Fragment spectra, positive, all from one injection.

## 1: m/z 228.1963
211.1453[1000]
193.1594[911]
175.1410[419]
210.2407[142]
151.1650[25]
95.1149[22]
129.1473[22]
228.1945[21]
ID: Best ion formula, uncertain: C13H26NO2+. A better scan would help confirm this. Some main peaks are unassigned, so the spectrum may be mixed. It comes off at 585 s.

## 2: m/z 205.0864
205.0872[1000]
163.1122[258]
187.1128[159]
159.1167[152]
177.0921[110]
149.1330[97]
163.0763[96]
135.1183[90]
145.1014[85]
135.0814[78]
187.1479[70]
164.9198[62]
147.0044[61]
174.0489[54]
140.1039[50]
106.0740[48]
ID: Best ion formula, uncertain: C12H13O3+. A better scan would help confirm this. It comes off at 590 s.

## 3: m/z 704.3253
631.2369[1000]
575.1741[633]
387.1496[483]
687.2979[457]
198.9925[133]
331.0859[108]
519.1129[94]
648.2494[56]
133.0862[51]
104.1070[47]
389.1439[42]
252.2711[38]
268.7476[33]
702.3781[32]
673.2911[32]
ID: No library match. Formula candidates: C34H51NNaO13+, score 0.28. Precursor loses NH3 to 687.2979. Low-mass fragments fit 133.0862 C6H13O3+. It comes off at 593 s.

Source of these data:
Species: Homo sapiens
Acquired on: LTQ Velos ETD
Material: cerebrospinal fluid
Method: lipidomics LC-MS/MS positive mode
Clinical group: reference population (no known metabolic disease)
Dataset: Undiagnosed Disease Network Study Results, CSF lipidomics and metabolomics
Keywords: metabolomics, lipidomics, rare disease, undiagnosed diseases, cerebrospinal fluid
Repository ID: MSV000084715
